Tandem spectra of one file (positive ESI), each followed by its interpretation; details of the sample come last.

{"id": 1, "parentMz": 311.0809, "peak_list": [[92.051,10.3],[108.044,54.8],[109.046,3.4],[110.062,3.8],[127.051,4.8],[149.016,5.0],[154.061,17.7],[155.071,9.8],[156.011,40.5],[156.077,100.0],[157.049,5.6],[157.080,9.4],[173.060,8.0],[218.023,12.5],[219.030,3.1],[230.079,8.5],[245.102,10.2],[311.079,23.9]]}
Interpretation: [M+H]+ of C12H14N4O4S, probably Sulfadimethoxine, COc1cc(NS(=O)(=O)c2ccc(N)cc2)nc(OC)n1. Confidence 0.78. Retention time: 4.4 min.
Chance of each structure for C12H14N4O4S [M+H]+: Sulfadimethoxine, COc1cc(NS(=O)(=O)c2ccc(N)cc2)nc(OC)n1: 78%; sulphamoprine, COc1cc(OC)nc(NS(=O)(=O)c2ccc(N)cc2)n1: 9%; Sulfadoxine, COc1ncnc(NS(=O)(=O)c2ccc(N)cc2)c1OC: 5%; other: 8%
Peak assignments: 92.051 = C6H6N+; 108.044 = C6H6NO+; 127.051 = C5H7N2O2+ (loss of C7H8N2O2S); 149.016 = C7H5N2S+ (loss of C5H10N2O4); 154.061 = C6H8N3O2+ (loss of C6H7NO2S); 155.071 = C8H11O3+ (loss of C4H4N4OS); 156.011 = C6H6NO2S+ (loss of C6H9N3O2); 156.077 = C6H10N3O2+ (loss of C6H5NO2S); 218.023 = C6H8N3O4S+ (loss of C6H7N); 245.102 = C12H13N4O2+ (loss of H2O2S); 311.079 = C12H15N4O4S+ precursor

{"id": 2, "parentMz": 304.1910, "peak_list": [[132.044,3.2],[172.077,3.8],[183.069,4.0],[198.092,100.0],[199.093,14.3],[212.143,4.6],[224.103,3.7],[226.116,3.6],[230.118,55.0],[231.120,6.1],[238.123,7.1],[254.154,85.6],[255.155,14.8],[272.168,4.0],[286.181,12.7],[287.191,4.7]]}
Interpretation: Ion formula C18H26NO3+; adduct and structure open. Confidence 0.98. Retention time: 7.0 min.
Peak assignments: 212.143 = C15H18N+ (loss of C3H8O3); 230.118 = C14H16NO2+ (loss of C4H10O); 238.123 = C16H16NO+ (loss of C2H10O2); 254.154 = C17H20NO+ (loss of CH6O2); 286.181 = C18H24NO2+ (loss of H2O)

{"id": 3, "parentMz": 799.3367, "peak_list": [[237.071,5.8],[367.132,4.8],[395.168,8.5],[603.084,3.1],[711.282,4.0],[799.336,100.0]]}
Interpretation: Tentatively CC(=O)OCC1OC(OC2(COC(C)=O)OC(COC(=O)C(C)C)C(OC(=O)C(C)C)C2OC(=O)C(C)C)C(O)C(OC(=O)C(C)C)C1OC(=O)C(C)C or a related isomer (C36H56O18, [M+Na]+). This scan alone may not settle the call. Confidence 0.50. Retention time: 7.7 min.

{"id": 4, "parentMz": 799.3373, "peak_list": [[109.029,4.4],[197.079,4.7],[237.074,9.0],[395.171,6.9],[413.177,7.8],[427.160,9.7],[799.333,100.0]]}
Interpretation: Tentatively CC(=O)OCC1OC(OC2(COC(C)=O)OC(COC(=O)C(C)C)C(OC(=O)C(C)C)C2OC(=O)C(C)C)C(O)C(OC(=O)C(C)C)C1OC(=O)C(C)C or a related isomer (C36H56O18, [M+Na]+). This scan alone may not settle the call. Confidence 0.50. Retention time: 7.7 min.
Peak assignments: 109.029 = C6H5O2+; 237.074 = C10H14NaO5+; 395.171 = C20H27O8+; 799.333 = C36H56NaO18+ precursor

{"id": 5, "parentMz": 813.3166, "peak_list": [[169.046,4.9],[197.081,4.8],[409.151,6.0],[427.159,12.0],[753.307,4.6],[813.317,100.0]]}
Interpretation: Tentatively Cellulose propionate, CCC(=O)OCC1OC(OC2C(COC(=O)CC)OC(OC(=O)CC)C(OC(=O)CC)C2OC(=O)CC)C(OC(=O)CC)C(OC(=O)CC)C1OC(=O)CC or a related isomer (C36H54O19, [M+Na]+). Confidence 0.55. Retention time: 7.8 min.
Chance of each structure for C36H54O19 [M+Na]+: Cellulose propionate, CCC(=O)OCC1OC(OC2C(COC(=O)CC)OC(OC(=O)CC)C(OC(=O)CC)C2OC(=O)CC)C(OC(=O)CC)C(OC(=O)CC)C1OC(=O)CC: 55%; CCC(=O)OCC1OC(OC2(COC(=O)CC)OC(COC(=O)CC)C(OC(=O)CC)C2OC(=O)CC)C(OC(=O)CC)C(OC(=O)CC)C1OC(=O)CC: 10%; other: 35%
Peak assignments: 169.046 = C6H10NaO4+; 197.081 = C10H13O4+; 409.151 = C20H25O9+; 813.317 = C36H54NaO19+ precursor

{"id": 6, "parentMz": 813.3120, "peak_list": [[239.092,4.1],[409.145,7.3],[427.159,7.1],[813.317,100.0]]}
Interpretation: Ion C36H54NaO19+, likely [M+Na]+ of C36H54O19; structure open. Confidence 0.81. Retention time: 7.8 min.
Chance of each structure for C36H54O19 [M+Na]+: Cellulose propionate, CCC(=O)OCC1OC(OC2C(COC(=O)CC)OC(OC(=O)CC)C(OC(=O)CC)C2OC(=O)CC)C(OC(=O)CC)C(OC(=O)CC)C1OC(=O)CC: 47%; CCC(=O)OCC1OC(OC2(COC(=O)CC)OC(COC(=O)CC)C(OC(=O)CC)C2OC(=O)CC)C(OC(=O)CC)C(OC(=O)CC)C1OC(=O)CC: 9%; CC(=O)OC1C(OC2(COC(=O)C(C)C)OC(COC(=O)C(C)C)C(OC(C)=O)C2OC(C)=O)OC(COC(=O)C(C)C)C(OC(=O)C(C)C)C1OC(C)=O: 3%; other: 41%
Peak assignments: 239.092 = C12H15O5+; 813.317 = C36H54NaO19+ precursor

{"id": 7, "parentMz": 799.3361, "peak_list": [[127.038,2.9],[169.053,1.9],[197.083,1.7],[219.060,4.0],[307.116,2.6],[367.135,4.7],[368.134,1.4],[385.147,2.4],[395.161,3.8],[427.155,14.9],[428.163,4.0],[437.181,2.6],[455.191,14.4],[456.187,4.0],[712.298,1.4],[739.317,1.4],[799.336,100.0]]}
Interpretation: Tentatively CC(=O)OCC1OC(OC2(COC(C)=O)OC(COC(=O)C(C)C)C(OC(=O)C(C)C)C2OC(=O)C(C)C)C(O)C(OC(=O)C(C)C)C1OC(=O)C(C)C or a related isomer (C36H56O18, [M+Na]+). Confidence 0.51. Retention time: 7.9 min.
Peak assignments: 127.038 = C6H7O3+; 799.336 = C36H56NaO18+ precursor

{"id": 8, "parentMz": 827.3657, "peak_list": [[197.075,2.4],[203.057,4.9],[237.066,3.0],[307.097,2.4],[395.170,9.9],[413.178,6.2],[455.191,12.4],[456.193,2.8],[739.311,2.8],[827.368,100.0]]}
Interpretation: Ion formula probably C38H60NaO18+. Confidence 0.74. Retention time: 8.1 min.
Chance of each structure for C38H60O18 [M+Na]+: CCCC(=O)OCC1OC(COC(=O)CCC)(OC2OC(CO)C(OC(=O)CCC)C(OC(=O)CCC)C2OC(=O)CCC)C(OC(C)=O)C1OC(=O)CCC: 23%; CC(=O)OCC1OC(OC2(CO)OC(COC(=O)C(C)C)C(OC(=O)C(C)C)C2OC(=O)C(C)C)C(OC(=O)C(C)C)C(OC(=O)C(C)C)C1OC(=O)C(C)C (in silico): 7%; other: 70%
Peak assignments: 307.097 = C19H15O4+; 739.311 = C34H52NaO16+ (loss of C4H8O2); 827.368 = C38H60NaO18+ precursor

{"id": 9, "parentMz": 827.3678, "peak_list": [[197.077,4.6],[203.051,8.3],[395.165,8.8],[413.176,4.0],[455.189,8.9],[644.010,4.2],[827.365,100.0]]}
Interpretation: Ion C38H60NaO18+, likely [M+Na]+ of C38H60O18; structure open. Confidence 0.71. Retention time: 8.2 min.
Chance of each structure for C38H60O18 [M+Na]+: CCCC(=O)OCC1OC(COC(=O)CCC)(OC2OC(CO)C(OC(=O)CCC)C(OC(=O)CCC)C2OC(=O)CCC)C(OC(C)=O)C1OC(=O)CCC: 23%; CC(=O)OCC1OC(OC2(CO)OC(COC(=O)C(C)C)C(OC(=O)C(C)C)C2OC(=O)C(C)C)C(OC(=O)C(C)C)C(OC(=O)C(C)C)C1OC(=O)C(C)C (in silico): 7%; other: 70%
Peak assignments: 197.077 = C8H14NaO4+; 827.365 = C38H60NaO18+ precursor

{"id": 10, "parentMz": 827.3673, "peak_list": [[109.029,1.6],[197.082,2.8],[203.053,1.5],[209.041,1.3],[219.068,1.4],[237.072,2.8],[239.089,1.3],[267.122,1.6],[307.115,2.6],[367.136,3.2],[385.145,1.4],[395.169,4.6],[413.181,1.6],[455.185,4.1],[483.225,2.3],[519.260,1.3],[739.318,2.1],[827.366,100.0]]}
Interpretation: Ion C38H60NaO18+, likely [M+Na]+ of C38H60O18; structure open. This scan alone may not settle the call. Confidence 0.86. Retention time: 8.3 min.
Chance of each structure for C38H60O18 [M+Na]+: CCCC(=O)OCC1OC(COC(=O)CCC)(OC2OC(CO)C(OC(=O)CCC)C(OC(=O)CCC)C2OC(=O)CCC)C(OC(C)=O)C1OC(=O)CCC: 9%; CC(=O)OCC1(OC2OC(CO)C(OC(=O)C(C)C)C(OC(=O)C(C)C)C2OC(=O)C(C)C)OC(COC(=O)C(C)C)C(OC(=O)C(C)C)C1OC(=O)C(C)C (in silico): 5%; CC(=O)OCC1OC(OC2(CO)OC(COC(=O)C(C)C)C(OC(=O)C(C)C)C2OC(=O)C(C)C)C(OC(=O)C(C)C)C(OC(=O)C(C)C)C1OC(=O)C(C)C (in silico): 3%; other: 83%
Peak assignments: 109.029 = C6H5O2+; 197.082 = C10H13O4+; 203.053 = C6H12NaO6+; 209.041 = C8H10NaO5+; 237.072 = C10H14NaO5+; 239.089 = C10H16NaO5+; 307.115 = C14H20NaO6+; 483.225 = C24H35O10+; 827.366 = C38H60NaO18+ precursor

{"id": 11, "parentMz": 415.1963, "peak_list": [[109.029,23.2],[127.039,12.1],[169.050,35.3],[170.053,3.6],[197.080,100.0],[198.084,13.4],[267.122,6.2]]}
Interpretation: Ion formula probably C20H31O9+. Confidence 0.76. Retention time: 8.3 min.
Peak assignments: 109.029 = C6H5O2+; 127.039 = C6H7O3+; 169.050 = C8H9O4+; 197.080 = C10H13O4+; 267.122 = C14H19O5+ (loss of C6H12O4)

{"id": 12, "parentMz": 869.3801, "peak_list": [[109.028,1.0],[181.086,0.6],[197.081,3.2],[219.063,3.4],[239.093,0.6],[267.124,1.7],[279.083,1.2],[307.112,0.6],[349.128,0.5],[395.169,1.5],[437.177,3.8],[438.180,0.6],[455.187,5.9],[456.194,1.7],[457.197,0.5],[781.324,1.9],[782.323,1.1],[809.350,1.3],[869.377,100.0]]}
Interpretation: Tentatively CC(=O)OCC1(OC2OC(COC(=O)C(C)C)C(OC(=O)C(C)C)C(OC(=O)C(C)C)C2OC(C)=O)OC(COC(=O)C(C)C)C(OC(=O)C(C)C)C1OC(=O)C(C)C or a related isomer (C40H62O19, [M+Na]+). Confidence 0.52. Retention time: 8.7 min.
Chance of each structure for C40H62O19 [M+Na]+: Sucrose acetate isobutyrate, CC(=O)OCC1OC(OC2(COC(C)=O)OC(COC(=O)C(C)C)C(OC(=O)C(C)C)C2OC(=O)C(C)C)C(OC(=O)C(C)C)C(OC(=O)C(C)C)C1OC(=O)C(C)C: 24%; CC(=O)OCC1OC(OC2(COC(=O)C(C)C)OC(COC(C)=O)C(OC(=O)C(C)C)C2OC(=O)C(C)C)C(OC(=O)C(C)C)C(OC(=O)C(C)C)C1OC(=O)C(C)C: 20%; CC(=O)OCC1(OC2OC(COC(=O)C(C)C)C(OC(=O)C(C)C)C(OC(=O)C(C)C)C2OC(C)=O)OC(COC(=O)C(C)C)C(OC(=O)C(C)C)C1OC(=O)C(C)C: 8%; CCCC(=O)OCC1(OC2OC(COC(C)=O)C(OC(=O)CCC)C(OC(=O)CCC)C2OC(=O)CCC)OC(COC(C)=O)C(OC(=O)CCC)C1OC(=O)CCC: 3%; other: 45%
Peak assignments: 109.028 = C6H5O2+; 181.086 = C10H13O3+; 197.081 = C10H13O4+; 219.063 = C10H12NaO4+; 239.093 = C12H15O5+; 267.124 = C14H19O5+; 279.083 = C12H16NaO6+; 307.112 = C23H15O+; 869.377 = C40H62NaO19+ precursor

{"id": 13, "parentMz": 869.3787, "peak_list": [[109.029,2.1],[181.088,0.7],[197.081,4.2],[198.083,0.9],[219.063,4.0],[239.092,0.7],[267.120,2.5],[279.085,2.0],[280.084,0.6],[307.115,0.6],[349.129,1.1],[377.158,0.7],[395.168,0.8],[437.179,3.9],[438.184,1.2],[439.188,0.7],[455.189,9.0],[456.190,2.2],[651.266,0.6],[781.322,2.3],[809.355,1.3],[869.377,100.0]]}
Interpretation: Tentatively CC(=O)OCC1(OC2OC(COC(=O)C(C)C)C(OC(=O)C(C)C)C(OC(=O)C(C)C)C2OC(C)=O)OC(COC(=O)C(C)C)C(OC(=O)C(C)C)C1OC(=O)C(C)C or a related isomer (C40H62O19, [M+Na]+). Confidence 0.52. Retention time: 8.7 min.
Chance of each structure for C40H62O19 [M+Na]+: Sucrose acetate isobutyrate, CC(=O)OCC1OC(OC2(COC(C)=O)OC(COC(=O)C(C)C)C(OC(=O)C(C)C)C2OC(=O)C(C)C)C(OC(=O)C(C)C)C(OC(=O)C(C)C)C1OC(=O)C(C)C: 24%; CC(=O)OCC1OC(OC2(COC(=O)C(C)C)OC(COC(C)=O)C(OC(=O)C(C)C)C2OC(=O)C(C)C)C(OC(=O)C(C)C)C(OC(=O)C(C)C)C1OC(=O)C(C)C: 20%; CC(=O)OCC1(OC2OC(COC(=O)C(C)C)C(OC(=O)C(C)C)C(OC(=O)C(C)C)C2OC(C)=O)OC(COC(=O)C(C)C)C(OC(=O)C(C)C)C1OC(=O)C(C)C: 8%; CCCC(=O)OCC1(OC2OC(COC(C)=O)C(OC(=O)CCC)C(OC(=O)CCC)C2OC(=O)CCC)OC(COC(C)=O)C(OC(=O)CCC)C1OC(=O)CCC: 3%; other: 45%
Peak assignments: 109.029 = C6H5O2+; 197.081 = C10H13O4+; 219.063 = C10H12NaO4+; 239.092 = C12H15O5+; 267.120 = C12H20NaO5+; 307.115 = C14H20NaO6+; 349.129 = C18H21O7+; 809.355 = C38H58NaO17+ (loss of C2H4O2); 869.377 = C40H62NaO19+ precursor

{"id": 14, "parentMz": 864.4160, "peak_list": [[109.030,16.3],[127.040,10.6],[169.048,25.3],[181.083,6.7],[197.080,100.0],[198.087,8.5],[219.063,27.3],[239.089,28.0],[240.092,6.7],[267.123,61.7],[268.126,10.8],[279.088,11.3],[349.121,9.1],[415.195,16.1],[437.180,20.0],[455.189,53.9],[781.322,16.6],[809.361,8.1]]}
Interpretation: Ion formula probably C40H66NO19+. Confidence 0.89. Retention time: 8.7 min.
Peak assignments: 169.048 = C8H9O4+; 197.080 = C10H13O4+; 267.123 = C14H19O5+; 349.121 = C25H17O2+; 415.195 = C20H31O9+; 437.180 = C22H29O9+

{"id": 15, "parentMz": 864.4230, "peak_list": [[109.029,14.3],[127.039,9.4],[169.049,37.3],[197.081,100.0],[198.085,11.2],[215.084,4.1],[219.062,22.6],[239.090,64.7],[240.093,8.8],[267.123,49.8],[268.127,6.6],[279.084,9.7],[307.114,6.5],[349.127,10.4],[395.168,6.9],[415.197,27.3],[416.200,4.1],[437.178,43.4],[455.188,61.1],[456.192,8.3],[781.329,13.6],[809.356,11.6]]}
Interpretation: Ion formula probably C40H66NO19+. Confidence 0.89. Retention time: 8.7 min.
Peak assignments: 109.029 = C6H5O2+; 127.039 = C6H7O3+; 169.049 = C8H9O4+; 197.081 = C10H13O4+; 215.084 = C17H11+; 239.090 = C12H15O5+; 267.123 = C14H19O5+; 307.114 = C23H15O+; 349.127 = C18H21O7+; 395.168 = C20H27O8+; 415.197 = C20H31O9+

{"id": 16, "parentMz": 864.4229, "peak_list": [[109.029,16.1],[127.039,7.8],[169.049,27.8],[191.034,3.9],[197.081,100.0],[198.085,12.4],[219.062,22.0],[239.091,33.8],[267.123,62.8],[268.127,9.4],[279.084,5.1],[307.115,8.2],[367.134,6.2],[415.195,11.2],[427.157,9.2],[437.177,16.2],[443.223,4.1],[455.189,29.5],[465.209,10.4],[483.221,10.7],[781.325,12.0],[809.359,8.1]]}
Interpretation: Tentatively CC(=O)OCC1(OC2OC(COC(=O)C(C)C)C(OC(=O)C(C)C)C(OC(=O)C(C)C)C2OC(C)=O)OC(COC(=O)C(C)C)C(OC(=O)C(C)C)C1OC(=O)C(C)C or a related isomer (C40H62O19, [M+NH4]+). Confidence 0.52. Retention time: 8.7 min.
Chance of each structure for C40H62O19 [M+NH4]+: Sucrose acetate isobutyrate, CC(=O)OCC1OC(OC2(COC(C)=O)OC(COC(=O)C(C)C)C(OC(=O)C(C)C)C2OC(=O)C(C)C)C(OC(=O)C(C)C)C(OC(=O)C(C)C)C1OC(=O)C(C)C: 19%; CC(=O)OCC1OC(OC2(COC(=O)C(C)C)OC(COC(C)=O)C(OC(=O)C(C)C)C2OC(=O)C(C)C)C(OC(=O)C(C)C)C(OC(=O)C(C)C)C1OC(=O)C(C)C: 11%; CC(=O)OCC1(OC2OC(COC(=O)C(C)C)C(OC(=O)C(C)C)C(OC(=O)C(C)C)C2OC(=O)C(C)C)OC(COC(=O)C(C)C)C(OC(=O)C(C)C)C1OC(C)=O: 6%; CC(=O)OCC1(OC2OC(COC(=O)C(C)C)C(OC(=O)C(C)C)C(OC(=O)C(C)C)C2OC(C)=O)OC(COC(=O)C(C)C)C(OC(=O)C(C)C)C1OC(=O)C(C)C: 6%; other: 58%
Peak assignments: 109.029 = C6H5O2+; 127.039 = C6H7O3+; 169.049 = C8H9O4+; 197.081 = C10H13O4+; 239.091 = C12H15O5+; 267.123 = C14H19O5+; 367.134 = C25H19O3+; 415.195 = C20H31O9+; 443.223 = C29H31O4+; 455.189 = C22H31O10+; 483.221 = C24H35O10+

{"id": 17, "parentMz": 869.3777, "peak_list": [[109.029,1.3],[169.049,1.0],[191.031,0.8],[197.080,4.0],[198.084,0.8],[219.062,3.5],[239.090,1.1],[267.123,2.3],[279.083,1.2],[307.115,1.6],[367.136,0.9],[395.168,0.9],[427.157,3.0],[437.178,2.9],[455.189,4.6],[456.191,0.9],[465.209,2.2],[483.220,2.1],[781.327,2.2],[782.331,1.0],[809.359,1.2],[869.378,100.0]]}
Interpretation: Tentatively CC(=O)OCC1(OC2OC(COC(=O)C(C)C)C(OC(=O)C(C)C)C(OC(=O)C(C)C)C2OC(C)=O)OC(COC(=O)C(C)C)C(OC(=O)C(C)C)C1OC(=O)C(C)C or a related isomer (C40H62O19, [M+Na]+). Confidence 0.52. Retention time: 8.8 min.
Chance of each structure for C40H62O19 [M+Na]+: Sucrose acetate isobutyrate, CC(=O)OCC1OC(OC2(COC(C)=O)OC(COC(=O)C(C)C)C(OC(=O)C(C)C)C2OC(=O)C(C)C)C(OC(=O)C(C)C)C(OC(=O)C(C)C)C1OC(=O)C(C)C: 24%; CC(=O)OCC1OC(OC2(COC(=O)C(C)C)OC(COC(C)=O)C(OC(=O)C(C)C)C2OC(=O)C(C)C)C(OC(=O)C(C)C)C(OC(=O)C(C)C)C1OC(=O)C(C)C: 20%; CC(=O)OCC1(OC2OC(COC(=O)C(C)C)C(OC(=O)C(C)C)C(OC(=O)C(C)C)C2OC(C)=O)OC(COC(=O)C(C)C)C(OC(=O)C(C)C)C1OC(=O)C(C)C: 8%; CCCC(=O)OCC1(OC2OC(COC(C)=O)C(OC(=O)CCC)C(OC(=O)CCC)C2OC(=O)CCC)OC(COC(C)=O)C(OC(=O)CCC)C1OC(=O)CCC: 3%; other: 45%
Peak assignments: 109.029 = C6H5O2+; 169.049 = C8H9O4+; 191.031 = C8H8NaO4+; 197.080 = C10H13O4+; 219.062 = C10H12NaO4+; 267.123 = C14H19O5+; 279.083 = C12H16NaO6+; 307.115 = C14H20NaO6+; 869.378 = C40H62NaO19+ precursor

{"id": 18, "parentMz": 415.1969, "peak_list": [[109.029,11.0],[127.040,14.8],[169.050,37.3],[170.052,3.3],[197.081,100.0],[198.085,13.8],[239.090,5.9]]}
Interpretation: Ion formula probably C20H31O9+. Confidence 0.76. Retention time: 8.8 min.
Peak assignments: 109.029 = C6H5O2+; 127.040 = C6H7O3+; 169.050 = C8H9O4+; 197.081 = C10H13O4+; 239.090 = C12H15O5+ (loss of C8H16O4)

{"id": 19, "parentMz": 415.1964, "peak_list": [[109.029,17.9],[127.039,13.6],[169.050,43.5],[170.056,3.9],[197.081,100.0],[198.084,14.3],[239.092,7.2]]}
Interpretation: Ion formula probably C20H31O9+. Confidence 0.76. Retention time: 8.8 min.
Peak assignments: 109.029 = C6H5O2+; 127.039 = C6H7O3+; 169.050 = C8H9O4+; 197.081 = C10H13O4+; 239.092 = C12H15O5+ (loss of C8H16O4)

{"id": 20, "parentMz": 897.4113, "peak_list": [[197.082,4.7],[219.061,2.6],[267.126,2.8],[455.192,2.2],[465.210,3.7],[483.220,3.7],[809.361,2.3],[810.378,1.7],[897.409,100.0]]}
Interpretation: Ion C42H66NaO19+, likely [M+Na]+ of C42H66O19; structure open. Likely class: Organooxygen compounds. Confidence 0.87. Retention time: 9.1 min.
Chance of each structure for C42H66O19 [M+Na]+: CC(=O)OC1C(OC(=O)C(C)C)C(COC(=O)C(C)C)OC1(COC(=O)C(C)C)OC1OC(COC(=O)C(C)C)C(OC(=O)C(C)C)C(OC(=O)C(C)C)C1OC(=O)C(C)C: 13%; CC(=O)OCC1OC(OC2OC(COC(=O)C(C)C)C(OC(=O)C(C)C)C(OC(=O)C(C)C)C2OC(=O)C(C)C)C(OC(=O)C(C)C)C(OC(=O)C(C)C)C1OC(=O)C(C)C: 5%; CC(=O)OC1C(COC(=O)C(C)C)OC(OC2OC(COC(=O)C(C)C)C(OC(=O)C(C)C)C(OC(=O)C(C)C)C2OC(=O)C(C)C)C(OC(=O)C(C)C)C1OC(=O)C(C)C: 5%; CC(=O)OCC1OC(OC2(COC(=O)C(C)C)OC(COC(=O)C(C)C)C(OC(=O)C(C)C)C2OC(=O)C(C)C)C(OC(=O)C(C)C)C(OC(=O)C(C)C)C1OC(=O)C(C)C (in silico): 3%; other: 74%
Peak assignments: 197.082 = C10H13O4+; 897.409 = C42H66NaO19+ precursor

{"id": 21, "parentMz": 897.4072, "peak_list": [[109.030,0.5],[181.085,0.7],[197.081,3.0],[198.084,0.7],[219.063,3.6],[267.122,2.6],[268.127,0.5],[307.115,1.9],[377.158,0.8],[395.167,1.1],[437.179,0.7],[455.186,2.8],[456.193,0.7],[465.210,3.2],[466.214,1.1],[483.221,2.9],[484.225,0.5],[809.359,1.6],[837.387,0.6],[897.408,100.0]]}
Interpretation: Ion C42H66NaO19+, likely [M+Na]+ of C42H66O19; structure open. Confidence 0.88. Retention time: 9.1 min.
Chance of each structure for C42H66O19 [M+Na]+: CC(=O)OC1C(OC(=O)C(C)C)C(COC(=O)C(C)C)OC1(COC(=O)C(C)C)OC1OC(COC(=O)C(C)C)C(OC(=O)C(C)C)C(OC(=O)C(C)C)C1OC(=O)C(C)C: 10%; CC(=O)OCC1OC(OC2OC(COC(=O)C(C)C)C(OC(=O)C(C)C)C(OC(=O)C(C)C)C2OC(=O)C(C)C)C(OC(=O)C(C)C)C(OC(=O)C(C)C)C1OC(=O)C(C)C: 9%; CC(=O)OC1C(COC(=O)C(C)C)OC(OC2OC(COC(=O)C(C)C)C(OC(=O)C(C)C)C(OC(=O)C(C)C)C2OC(=O)C(C)C)C(OC(=O)C(C)C)C1OC(=O)C(C)C: 8%; other: 73%
Peak assignments: 181.085 = C10H13O3+; 197.081 = C10H13O4+; 219.063 = C10H12NaO4+; 307.115 = C14H20NaO6+; 837.387 = C40H62NaO17+ (loss of C2H4O2); 897.408 = C42H66NaO19+ precursor

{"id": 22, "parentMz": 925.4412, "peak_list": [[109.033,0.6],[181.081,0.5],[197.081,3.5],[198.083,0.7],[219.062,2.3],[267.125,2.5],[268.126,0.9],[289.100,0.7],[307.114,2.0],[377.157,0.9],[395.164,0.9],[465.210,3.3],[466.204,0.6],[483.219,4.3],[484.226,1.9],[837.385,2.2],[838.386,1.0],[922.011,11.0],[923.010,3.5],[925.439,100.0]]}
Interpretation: Ion formula probably C44H70NaO19+. Confidence 0.83. Retention time: 9.5 min.
Peak assignments: 197.081 = C10H13O4+; 219.062 = C10H12NaO4+; 925.439 = C44H70NaO19+ precursor

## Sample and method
Source given for the study: food metagenome
Mass spectrometer: maXis
Beverage category: plant
Method: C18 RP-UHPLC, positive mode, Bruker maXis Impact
Extract: ethanol extraction
Material: Jarritos fruit punch flavor
Data set: GFOP beverage
